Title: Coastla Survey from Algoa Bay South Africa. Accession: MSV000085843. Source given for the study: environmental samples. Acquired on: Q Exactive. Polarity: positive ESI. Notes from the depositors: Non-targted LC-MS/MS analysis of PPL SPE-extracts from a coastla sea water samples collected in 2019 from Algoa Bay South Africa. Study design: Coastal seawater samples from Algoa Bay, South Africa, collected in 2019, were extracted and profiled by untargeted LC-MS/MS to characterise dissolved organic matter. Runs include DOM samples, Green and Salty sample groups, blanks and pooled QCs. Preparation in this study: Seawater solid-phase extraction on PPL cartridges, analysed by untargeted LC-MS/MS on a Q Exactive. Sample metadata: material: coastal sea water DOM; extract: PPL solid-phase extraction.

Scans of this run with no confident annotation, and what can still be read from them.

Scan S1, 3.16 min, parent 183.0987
84.045 (0.13)
111.067 (0.09) = C4H7N4+ loss of C2H4N2O
113.964 (0.16)
124.076 (0.09)
131.974 (0.05)
138.091 (0.05)
151.073 (0.74)
153.088 (1.00)
165.102 (0.08)
165.139 (0.09)
Result: Best ion formula, uncertain: C6H11N6O+. Another ion of the same compound would help confirm this.

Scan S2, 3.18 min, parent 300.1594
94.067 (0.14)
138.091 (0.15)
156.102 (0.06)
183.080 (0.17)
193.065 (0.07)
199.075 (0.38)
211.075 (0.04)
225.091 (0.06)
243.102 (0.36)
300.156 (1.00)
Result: Tentative formulas, best first: C18H22NO3+ 0.75. Top candidate: [M+H]+ of C18H21NO3. If C18H22NO3+: main product ions: 243.102 C15H15O3+, 225.091 C15H13O2+, 211.075 C14H11O2+, 199.075 C13H11O2+, 183.080 C13H11O+, 156.102 C8H14NO2+, 138.091 C8H12NO+.

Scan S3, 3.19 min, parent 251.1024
88.040 (0.20) = C3H6NO2+ loss of C9H9NO2
146.060 (1.00) = C9H8NO+ loss of C3H7NO3
191.082 (0.06) = C10H11N2O2+ loss of C2H4O2
233.092 (0.05) = C12H13N2O3+ loss of H2O
233.128 (0.07)
251.103 (0.25) = precursor
Result: Ion C12H15N2O4+, likely [M+H]+ of C12H14N2O4; structure open.
Chance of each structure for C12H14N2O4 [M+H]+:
  COC(=O)C(N)CC1(O)C(=O)Nc2ccccc21 (in silico): 0.10
  none of these: 0.90

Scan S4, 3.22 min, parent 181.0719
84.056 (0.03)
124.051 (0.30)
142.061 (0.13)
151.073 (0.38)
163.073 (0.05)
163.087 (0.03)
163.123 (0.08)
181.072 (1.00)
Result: Ion C7H9N4O2+, likely [M+H]+ of C7H8N4O2; structure open.

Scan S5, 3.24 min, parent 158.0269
95.037 (0.08) = C5H5NO+•
96.045 (0.53) = C5H6NO+ loss of CH2OS
97.008 (0.05)
98.060 (0.17) = C5H8NO+ loss of COS
106.992 (0.08)
125.003 (0.09)
126.055 (0.02) = C6H8NO2+ loss of S
140.107 (0.02)
158.027 (1.00) = precursor
Result: Ion C6H8NO2S+, likely [M+H]+ of C6H7NO2S; structure open.
Chance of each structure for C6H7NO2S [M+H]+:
  2-methylsulfonylpyridine, CS(=O)(=O)c1ccccn1: 0.48
  none of these: 0.52

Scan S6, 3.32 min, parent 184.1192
86.035 (0.02)
97.040 (0.03) = C4H5N2O+ loss of C3H9N3
114.066 (0.42) = C4H8N3O+ loss of C3H6N2
124.076 (0.03)
124.112 (0.04)
128.057 (0.22)
152.071 (0.02)
166.085 (0.02)
167.016 (0.04)
184.119 (1.00) = precursor
Result: [M+H]+ of C7H13N5O; best candidate, uncertain: Simazine-2-hydroxy, CCNc1nc(O)nc(NCC)n1.
Chance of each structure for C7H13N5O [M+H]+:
  Simazine-2-hydroxy, CCNc1nc(O)nc(NCC)n1: 0.52
  none of these: 0.48

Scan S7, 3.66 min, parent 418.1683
89.060 (0.28) = C4H9O2+
101.060 (0.09) = C5H9O2+
133.086 (0.15) = C6H13O3+
145.086 (0.11) = C7H13O3+
212.089 (0.05) = C8H15NNaO4+
214.105 (0.04) = C8H17NNaO4+
360.163 (0.21) = C14H27NNaO8+ loss of C2H2O2
374.178 (0.08) = C15H29NNaO8+ loss of CO2
401.238 (0.08)
418.168 (1.00) = precursor
Result: Ion C16H29NNaO10+, likely [M+Na]+ of C16H29NO10; structure open. Likely class: Carboxylic acids and derivatives. Another ion of the same compound would help confirm this.

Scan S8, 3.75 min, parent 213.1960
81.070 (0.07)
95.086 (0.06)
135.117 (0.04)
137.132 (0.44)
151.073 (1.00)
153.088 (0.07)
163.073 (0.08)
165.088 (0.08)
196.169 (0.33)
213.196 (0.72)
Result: Best ion formula, uncertain: C12H25N2O+.

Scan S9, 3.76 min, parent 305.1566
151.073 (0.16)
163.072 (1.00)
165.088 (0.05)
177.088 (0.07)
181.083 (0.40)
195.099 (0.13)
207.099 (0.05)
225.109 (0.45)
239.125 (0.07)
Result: Best ion formula, uncertain: C12H26NaO7+. Another ion of the same compound would help confirm this.

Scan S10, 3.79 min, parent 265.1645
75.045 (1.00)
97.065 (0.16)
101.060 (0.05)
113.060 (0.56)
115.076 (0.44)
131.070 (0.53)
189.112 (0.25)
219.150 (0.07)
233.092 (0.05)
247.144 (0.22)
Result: By mass alone: 131.070 C6H11O3+, 115.076 C6H11O2+, 101.060 C5H9O2+, 97.065 C6H9O+.

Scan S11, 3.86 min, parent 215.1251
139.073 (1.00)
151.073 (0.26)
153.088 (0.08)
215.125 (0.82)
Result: Tentatively 2-N,4-N-bis(methoxymethyl)-1,3,5-triazine-2,4,6-triamine, COCNc1nc(N)nc(NCOC)n1 or a related isomer (C7H14N6O2, [M+H]+).
Chance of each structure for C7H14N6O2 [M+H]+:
  2-N,2-N-bis(methoxymethyl)-1,3,5-triazine-2,4,6-triamine, COCN(COC)c1nc(N)nc(N)n1: 0.30
  2-N,4-N-bis(methoxymethyl)-1,3,5-triazine-2,4,6-triamine, COCNc1nc(N)nc(NCOC)n1: 0.30
  none of these: 0.40

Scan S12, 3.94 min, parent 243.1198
151.072 (1.00)
163.072 (0.22) = C6H7N6+ loss of C2H8O3
165.088 (0.07) = C6H9N6+ loss of C2H6O3
181.083 (0.19) = C6H9N6O+ loss of C2H6O2
Result: Best ion formula, uncertain: C8H15N6O3+.

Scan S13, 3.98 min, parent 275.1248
151.073 (1.00) = C7H12NaO2+ loss of C7H8O2
163.072 (0.53) = C8H12NaO2+ loss of C6H8O2
165.088 (0.19) = C8H14NaO2+ loss of C6H6O2
177.088 (0.07) = C9H14NaO2+ loss of C5H6O2
181.083 (0.09) = C8H14NaO3+ loss of C6H6O
195.099 (0.17) = C9H16NaO3+ loss of C5H4O
225.109 (0.12) = C10H18NaO4+ loss of C4H2
239.125 (0.05)
275.123 (0.27) = precursor
Result: Best ion formula, uncertain: C14H20NaO4+. Another ion of the same compound would help confirm this.

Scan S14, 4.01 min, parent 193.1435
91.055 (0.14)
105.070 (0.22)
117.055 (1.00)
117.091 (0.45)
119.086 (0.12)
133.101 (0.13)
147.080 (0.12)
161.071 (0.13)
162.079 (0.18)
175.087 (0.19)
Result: Tentative formulas, best first: C9H21O4+ 0.33. By mass alone: 117.091 C6H13O2+.

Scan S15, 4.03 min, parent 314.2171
89.060 (0.66) = C4H9O2+
103.076 (1.00) = C5H11O2+
133.086 (0.46) = C6H13O3+ loss of C7H19NO4
147.102 (0.27) = C7H15O3+ loss of C6H17NO4
177.112 (0.10)
297.191 (0.41) = C13H29O7+ loss of NH3
Result: Likely hexaethylene glycol monomethyl ether, COCCOCCOCCOCCOCCOCCO (C13H28O7, [M+NH4]+). Likely class: Organooxygen compounds.
Chance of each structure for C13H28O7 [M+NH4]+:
  hexaethylene glycol monomethyl ether, COCCOCCOCCOCCOCCOCCO: 0.80
  none of these: 0.20

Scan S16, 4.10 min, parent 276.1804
87.045 (0.06) = C4H7O2+ loss of C9H19NO3
96.081 (0.10) = C6H10N+ loss of C7H16O5
114.092 (0.49) = C6H12NO+ loss of C7H14O4
151.073 (0.16)
152.076 (0.10)
163.073 (0.04)
164.077 (0.06)
165.089 (0.04)
166.093 (0.04)
276.180 (1.00) = precursor
Result: Best ion formula, uncertain: C13H26NO5+.

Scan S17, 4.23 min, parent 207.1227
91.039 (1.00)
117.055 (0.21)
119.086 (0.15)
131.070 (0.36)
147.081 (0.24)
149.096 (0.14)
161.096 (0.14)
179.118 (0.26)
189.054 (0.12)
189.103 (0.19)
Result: By mass alone: 131.070 C6H11O3+, 117.055 C5H9O3+.

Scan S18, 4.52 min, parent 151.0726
84.056 (0.15)
87.027 (0.04)
91.055 (0.03) = C7H7+ loss of H5NaO2
95.086 (0.04)
105.070 (0.04)
107.086 (0.03)
109.065 (0.04) = C7H9O+ loss of H3NaO
123.026 (0.05)
123.081 (0.04)
151.073 (1.00) = precursor
Result: Best ion formula, uncertain: C7H12NaO2+. May be an in-source fragment.

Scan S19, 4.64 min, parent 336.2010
85.065 (0.04) = C5H9O+
97.065 (0.11) = C6H9O+
113.060 (1.00) = C6H9O2+
115.076 (0.42) = C6H11O2+
176.118 (0.09)
187.096 (0.39) = C9H15O4+ loss of C6H15NO3
190.098 (0.07)
195.113 (0.10)
318.173 (0.04)
Result: Ion C15H30NO7+, likely [M+NH4]+ of C15H26O7; structure open.

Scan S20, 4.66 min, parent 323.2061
75.045 (0.83) = C3H7O2+
87.045 (0.11) = C4H7O2+
97.065 (0.33) = C6H9O+
102.092 (0.33)
103.095 (0.16)
113.060 (0.44) = C6H9O2+
115.076 (1.00) = C6H11O2+
131.070 (0.52) = C6H11O3+ loss of C9H20O4
189.112 (0.17) = C9H17O4+ loss of C6H14O3
291.133 (0.13)
Result: Ion C15H31O7+, likely [M+H]+ of C15H30O7; structure open.

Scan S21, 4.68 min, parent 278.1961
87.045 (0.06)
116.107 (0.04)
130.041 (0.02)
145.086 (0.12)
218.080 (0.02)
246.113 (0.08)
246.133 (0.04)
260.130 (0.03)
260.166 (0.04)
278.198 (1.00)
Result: Best ion formula, uncertain: C13H28NO5+. This spectrum alone may not be enough to confirm it.

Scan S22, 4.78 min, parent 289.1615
151.073 (0.57)
165.088 (1.00)
195.099 (0.67) = C7H11N6O+ loss of C3H10O3
227.125 (0.04) = C8H15N6O2+ loss of C2H6O2
Result: Composition C10H21N6O4+; not identified further.

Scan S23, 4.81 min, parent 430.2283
87.045 (0.11) = C4H7O2+
89.060 (0.20) = C4H9O2+
103.039 (0.28) = C4H7O3+
117.055 (1.00) = C5H9O3+
133.086 (0.09) = C6H13O3+
145.086 (0.05) = C7H13O3+
147.065 (0.05) = C6H11O4+
161.081 (0.08) = C7H13O4+
198.012 (0.06)
240.022 (0.15)
Result: Likely COC(=O)COCCOCCOCCOCCOCCOCCOCC(=O)O (C17H32O11, [M+NH4]+).
Chance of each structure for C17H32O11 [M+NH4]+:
  COC(=O)COCCOCCOCCOCCOCCOCCOCC(=O)O: 0.72
  none of these: 0.28

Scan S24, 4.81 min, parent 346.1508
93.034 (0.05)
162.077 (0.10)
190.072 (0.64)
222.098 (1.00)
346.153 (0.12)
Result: Tentative formulas, best first: C16H20N5O4+ 0.84; C16H28NO3S2+ 0.12. Top candidate: [M+H]+ of C16H19N5O4. If C16H20N5O4+: peaks explained: 222.098 C9H12N5O2+, 190.072 C8H8N5O+, 162.077 C7H8N5+, 93.034 C6H5O+.

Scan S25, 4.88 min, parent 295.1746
87.045 (0.14) = C4H7O2+
89.060 (0.15) = C4H9O2+
101.060 (0.13) = C5H9O2+ loss of C8H18O5
103.039 (0.15) = C4H7O3+ loss of C9H20O4
103.076 (0.07) = C5H11O2+ loss of C8H16O5
117.055 (0.79) = C5H9O3+ loss of C8H18O4
131.070 (1.00) = C6H11O3+ loss of C7H16O4
145.086 (0.15) = C7H13O3+ loss of C6H14O4
161.081 (0.13) = C7H13O4+ loss of C6H14O3
263.139 (0.07)
Result: Ion C13H27O7+, likely [M+H]+ of C13H26O7; structure open.

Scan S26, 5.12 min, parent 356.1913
87.045 (0.06) = C4H7O2+
89.060 (0.15) = C4H9O2+
103.076 (0.06) = C5H11O2+
117.055 (1.00) = C5H9O3+
131.070 (0.93) = C6H11O3+
133.086 (0.09) = C6H13O3+
147.101 (0.04) = C7H15O3+
161.081 (0.06) = C7H13O4+ loss of C7H17NO5
175.096 (0.09) = C8H15O4+ loss of C6H15NO5
339.202 (0.05)
Result: Best ion formula, uncertain: C14H30NO9+. This spectrum alone may not be enough to confirm it.
Chance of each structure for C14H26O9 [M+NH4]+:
  CCOC(=O)COCCOCCOCCOCCOCC(=O)O: 0.13
  none of these: 0.87

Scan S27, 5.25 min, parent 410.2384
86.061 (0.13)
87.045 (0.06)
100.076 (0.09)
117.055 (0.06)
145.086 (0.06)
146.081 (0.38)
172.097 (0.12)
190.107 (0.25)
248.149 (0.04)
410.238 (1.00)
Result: By mass alone: 172.097 C8H14NO3+, 146.081 C6H12NO3+, 145.086 C7H13O3+, 117.055 C5H9O3+, 100.076 C5H10NO+.

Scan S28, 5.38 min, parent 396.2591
75.045 (0.12) = C3H7O2+
97.065 (0.24) = C6H9O+
113.060 (0.13) = C6H9O2+
115.076 (1.00) = C6H11O2+
131.070 (0.13) = C6H11O3+
396.262 (0.10) = precursor
Result: Ion C18H38NO8+, likely [M+NH4]+ of C18H34O8; structure open.

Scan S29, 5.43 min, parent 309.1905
87.045 (0.11) = C4H7O2+
115.076 (0.11) = C6H11O2+ loss of C8H18O5
117.055 (0.45) = C5H9O3+ loss of C9H20O4
117.091 (0.34) = C6H13O2+ loss of C8H16O5
131.070 (1.00) = C6H11O3+ loss of C8H18O4
159.117 (0.19) = C12H15+ loss of C2H14O7
203.106 (0.11)
231.100 (0.11)
277.155 (0.13)
291.123 (0.12)
Result: Ion C14H29O7+, likely [M+H]+ of C14H28O7; structure open.

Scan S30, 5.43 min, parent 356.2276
103.076 (0.20) = C5H11O2+
117.055 (1.00) = C5H9O3+
117.091 (0.27) = C6H13O2+
131.070 (0.12) = C6H11O3+
147.102 (0.10) = C7H15O3+
161.080 (0.10)
190.107 (0.08) = C8H16NO4+ loss of C7H18O4
321.125 (0.13)
321.163 (0.08)
339.133 (0.11)
Result: Best ion formula, uncertain: C15H34NO8+.

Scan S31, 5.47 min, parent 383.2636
75.045 (0.75) = C3H7O2+
97.065 (0.46) = C6H9O+
113.060 (0.47) = C6H9O2+
115.076 (0.67) = C6H11O2+
117.055 (0.52) = C5H9O3+
117.091 (0.41) = C6H13O2+
126.091 (0.43)
133.086 (1.00) = C6H13O3+
194.118 (0.40)
198.076 (0.63)
Result: Ion C18H39O8+, likely [M+H]+ of C18H38O8; structure open.

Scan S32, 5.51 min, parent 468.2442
88.076 (0.14) = C4H10NO+
102.055 (0.13) = C4H8NO2+
116.071 (0.94) = C5H10NO2+
128.071 (0.13) = C6H10NO2+
142.086 (0.07) = C7H12NO2+
204.123 (0.11) = C9H18NO4+
262.128 (0.25) = C11H20NO6+
288.144 (0.08) = C13H22NO6+ loss of C7H16O5
306.155 (0.21) = C13H24NO7+ loss of C7H14O4
468.245 (1.00) = precursor
Result: Best ion formula, uncertain: C20H38NO11+.

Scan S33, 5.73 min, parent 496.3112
86.061 (0.10) = C4H8NO+
100.076 (0.09) = C5H10NO+
115.076 (0.08) = C6H11O2+
117.055 (0.10) = C5H9O3+
146.081 (0.27) = C6H12NO3+
160.097 (0.13) = C7H14NO3+
172.097 (0.10) = C8H14NO3+
190.107 (0.24) = C8H16NO4+
464.250 (0.13)
496.313 (1.00) = precursor
Result: Ion C23H46NO10+, likely [M+H]+ of C23H45NO10; structure open. A better scan would help confirm this.

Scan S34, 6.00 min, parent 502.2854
87.045 (0.06) = C4H7O2+
89.060 (0.15) = C4H9O2+
117.055 (1.00) = C5H9O3+
131.070 (0.71) = C6H11O3+
133.086 (0.09) = C6H13O3+
161.081 (0.09) = C7H13O4+
175.096 (0.07) = C8H15O4+
Result: Tentatively COC(=O)CCOCCOCCOCCOCCOCCOCCOCCOCC(=O)OC or a related isomer (C21H40O12, [M+NH4]+).
Chance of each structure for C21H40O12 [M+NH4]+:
  COC(=O)CCOCCOCCOCCOCCOCCOCCOCCOCC(=O)OC: 0.41
  CC(=O)OCCOCCOCCOCCOCCOCCOCCOCCOCCC(=O)O: 0.09
  COC(=O)COCCOCCOCCOCCOCCOCCOCCOCCOC(C)=O: 0.06
  none of these: 0.44
